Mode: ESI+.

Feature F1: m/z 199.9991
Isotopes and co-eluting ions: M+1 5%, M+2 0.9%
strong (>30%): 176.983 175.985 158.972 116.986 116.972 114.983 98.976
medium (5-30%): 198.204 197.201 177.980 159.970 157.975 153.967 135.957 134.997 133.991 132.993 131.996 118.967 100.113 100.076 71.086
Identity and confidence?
Likely inorganic or metal-containing ion. Estimated probability 0.80. It comes off at 5.0 min. CE 30.

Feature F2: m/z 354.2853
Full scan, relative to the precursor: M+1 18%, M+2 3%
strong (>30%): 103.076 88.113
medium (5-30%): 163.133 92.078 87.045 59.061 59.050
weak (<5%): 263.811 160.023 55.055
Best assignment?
Ion formula C17H40NO6+; adduct and structure open. This scan alone may not settle the call. Estimated probability 0.97. It comes off at 5.0 min. CE 30.
Fragment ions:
59.050 C3H7O+
87.045 C4H7O2+
103.076 C5H11O2+
163.133 C8H19O3+

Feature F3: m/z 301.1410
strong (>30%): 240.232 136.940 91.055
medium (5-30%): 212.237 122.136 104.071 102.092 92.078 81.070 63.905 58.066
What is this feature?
Ion formula C16H22NaO4+; adduct and structure open. Another ion of the same compound would help confirm this. Some main peaks are unassigned, so the spectrum may be mixed. The spectrum may be mixed. It comes off at 5.0 min. CE 30.

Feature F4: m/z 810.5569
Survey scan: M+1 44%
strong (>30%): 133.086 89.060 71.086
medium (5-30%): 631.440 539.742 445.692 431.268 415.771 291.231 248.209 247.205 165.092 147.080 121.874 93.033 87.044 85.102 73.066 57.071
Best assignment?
Likely formula C41H76O14 ([M+NH4]+, ion C41H80NO14+). Class: Phenol ethers. Estimated probability 0.90. It comes off at 5.0 min. CE 30.
Fragment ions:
57.071 C4H9+
71.086 C5H11+
73.066 C4H9O+
85.102 C6H13+
87.044 C4H7O2+
89.060 C4H9O2+
93.033 C6H5O+
133.086 C6H13O3+
165.092 C10H13O2+
Ranked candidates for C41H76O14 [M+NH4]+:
CCCCCCCCCc1ccc(OCCOCCOCCOCCOCCOCCOCCOCCOCCOCCOCCOCCOCCO)cc1, p=46%
CCCCCCC(C)(C)c1ccc(OCCOCCOCCOCCOCCOCCOCCOCCOCCOCCOCCOCCOCCO)cc1, p=7%
CCC(C)CCC(CC)c1ccc(OCCOCCOCCOCCOCCOCCOCCOCCOCCOCCOCCOCCOCCO)cc1, p=5%
CCCCCC(C)(CC)c1ccc(OCCOCCOCCOCCOCCOCCOCCOCCOCCOCCOCCOCCOCCO)cc1, p=4%
none of these, p=38%

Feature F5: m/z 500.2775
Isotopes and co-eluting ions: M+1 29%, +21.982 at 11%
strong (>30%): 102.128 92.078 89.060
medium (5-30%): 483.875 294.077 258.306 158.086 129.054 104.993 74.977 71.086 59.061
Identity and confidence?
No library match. No confident formula. Low-mass fragments fit 102.128 C6H16N+, 89.060 C4H9O2+, 71.086 C5H11+, 59.061 C2H7N2+. Possible markers: 89.060 (polyethylene glycol unit). It comes off at 5.0 min. CE 30.

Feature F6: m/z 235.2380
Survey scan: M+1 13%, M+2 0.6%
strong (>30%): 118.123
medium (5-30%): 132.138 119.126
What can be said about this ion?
Tentative composition C12H31N2O2+. This spectrum alone may not be enough to confirm it. Estimated probability 0.67. It comes off at 5.0 min. CE 30.
Fragment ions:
118.123 C6H16NO+
132.138 C7H18NO+

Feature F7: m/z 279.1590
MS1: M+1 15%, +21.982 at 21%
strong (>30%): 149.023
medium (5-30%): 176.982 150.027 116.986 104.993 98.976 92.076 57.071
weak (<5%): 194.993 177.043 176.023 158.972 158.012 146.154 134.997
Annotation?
[M+H]+ of C16H22O4; best candidate, uncertain: MEHP, CCCCC(CC)COC(=O)c1ccccc1C(=O)O. Estimated probability 0.53. It comes off at 5.0 min. CE 30.
Fragment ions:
57.071 C4H9+
149.023 C8H5O3+
Ranked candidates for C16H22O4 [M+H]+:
MEHP, CCCCC(CC)COC(=O)c1ccccc1C(=O)O, p=53%
Dibutyl phthalate, CCCCOC(=O)c1ccccc1C(=O)OCCCC, p=8%
Octyl hydrogen phthalate, CCCCCCCCOC(=O)c1ccccc1C(=O)O, p=6%
Diisobutyl phthalate, CC(C)COC(=O)c1ccccc1C(=O)OCC(C)C, p=4%
none of these, p=29%

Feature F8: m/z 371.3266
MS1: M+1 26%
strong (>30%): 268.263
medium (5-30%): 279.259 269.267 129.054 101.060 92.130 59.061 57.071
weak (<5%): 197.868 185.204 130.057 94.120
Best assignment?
Tentative composition C21H43N2O3+. It comes off at 5.0 min. CE 30.

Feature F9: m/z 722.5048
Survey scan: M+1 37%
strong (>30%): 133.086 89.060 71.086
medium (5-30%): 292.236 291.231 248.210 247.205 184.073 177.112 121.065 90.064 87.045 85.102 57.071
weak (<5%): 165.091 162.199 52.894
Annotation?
Tentatively CCCCCCCCCc1ccc(OCCOCCOCCOCCOCCOCCOCCOCCOCCOCCOCCO)cc1 or a related isomer (C37H68O12, [M+NH4]+). Estimated probability 0.52. It comes off at 5.1 min. CE 30.
Fragment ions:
57.071 C4H9+
71.086 C5H11+
85.102 C6H13+
87.045 C4H7O2+
89.060 C4H9O2+
121.065 C8H9O+
133.086 C6H13O3+
165.091 C10H13O2+
Ranked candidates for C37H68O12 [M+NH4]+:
CCCCCCCCCc1ccc(OCCOCCOCCOCCOCCOCCOCCOCCOCCOCCOCCO)cc1, p=37%
CCCCCCC(C)(C)c1ccc(OCCOCCOCCOCCOCCOCCOCCOCCOCCOCCOCCO)cc1, p=11%
CCC(C)CCC(CC)c1ccc(OCCOCCOCCOCCOCCOCCOCCOCCOCCOCCOCCO)cc1, p=6%
none of these, p=46%

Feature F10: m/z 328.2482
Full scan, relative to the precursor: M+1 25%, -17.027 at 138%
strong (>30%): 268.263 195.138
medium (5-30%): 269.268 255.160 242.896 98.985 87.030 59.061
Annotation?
Tentative composition C18H34NO4+. It comes off at 5.1 min. CE 30.

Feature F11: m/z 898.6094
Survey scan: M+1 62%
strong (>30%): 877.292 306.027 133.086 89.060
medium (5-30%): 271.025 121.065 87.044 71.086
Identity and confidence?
Tentatively CCCCCCCCCc1ccc(OCCOCCOCCOCCOCCOCCOCCOCCOCCOCCOCCOCCOCCOCCOCCO)cc1 or a related isomer (C45H84O16, [M+NH4]+). Estimated probability 0.51. It comes off at 5.0 min. CE 30.
Fragment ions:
71.086 C5H11+
87.044 C4H7O2+
89.060 C4H9O2+
121.065 C8H9O+
133.086 C6H13O3+
Ranked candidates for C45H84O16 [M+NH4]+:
CCCCCCCCCc1ccc(OCCOCCOCCOCCOCCOCCOCCOCCOCCOCCOCCOCCOCCOCCOCCO)cc1, p=44%
CCCCCCC(C)(C)c1ccc(OCCOCCOCCOCCOCCOCCOCCOCCOCCOCCOCCOCCOCCOCCOCCO)cc1, p=7%
CCC(C)CCC(CC)c1ccc(OCCOCCOCCOCCOCCOCCOCCOCCOCCOCCOCCOCCOCCOCCOCCO)cc1, p=5%
CCCCCCCCCc1ccccc1OCCOCCOCCOCCOCCOCCOCCOCCOCCOCCOCCOCCOCCOCCOCCO, p=4%
none of these, p=40%

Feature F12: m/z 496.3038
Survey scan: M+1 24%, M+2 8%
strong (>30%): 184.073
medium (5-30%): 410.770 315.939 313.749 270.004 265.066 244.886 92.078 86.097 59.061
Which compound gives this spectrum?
Tentative composition C23H47NO8P+. Estimated probability 0.85. It comes off at 5.1 min. CE 30.
Fragment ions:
86.097 C5H12N+
184.073 C5H15NO4P+

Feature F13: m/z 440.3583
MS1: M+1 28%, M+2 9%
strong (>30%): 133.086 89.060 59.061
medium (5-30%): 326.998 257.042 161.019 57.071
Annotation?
Tentative composition C22H50NO7+. Estimated probability 0.57. It comes off at 5.0 min. CE 30.
Fragment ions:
57.071 C4H9+
89.060 C4H9O2+
133.086 C6H13O3+
Ranked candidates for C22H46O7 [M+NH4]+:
CCCCCCCCCCOCCOCCOCCOCCOCCOCCO, p=26%
none of these, p=74%

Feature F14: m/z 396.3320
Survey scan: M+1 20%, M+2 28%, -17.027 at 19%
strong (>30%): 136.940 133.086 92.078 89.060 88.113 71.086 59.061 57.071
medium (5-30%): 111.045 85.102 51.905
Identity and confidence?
Tentative composition C20H46NO6+. Estimated probability 0.78. It comes off at 5.0 min. CE 30.
Fragment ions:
57.071 C4H9+
71.086 C5H11+
85.102 C6H13+
89.060 C4H9O2+
111.045 C6H7O2+
133.086 C6H13O3+

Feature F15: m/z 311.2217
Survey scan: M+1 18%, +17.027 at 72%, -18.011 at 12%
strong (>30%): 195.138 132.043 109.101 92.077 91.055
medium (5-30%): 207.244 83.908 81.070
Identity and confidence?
Tentative composition C18H31O4+. Estimated probability 0.73. It comes off at 5.1 min. CE 30.
Fragment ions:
81.070 C6H9+
91.055 C7H7+
109.101 C8H13+

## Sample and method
Source: Homo sapiens
Acquired on: Thermo Q Exactive Orbitrap
Strain: mobilized peripheral blood CD34+ cells
Material: cultured cells
Sample metadata: chromatography: Reversed phase; ACQUITY UPLC HSS T3 (150 x 2.1mm,1.8um); group: mPB-CD34+
Project: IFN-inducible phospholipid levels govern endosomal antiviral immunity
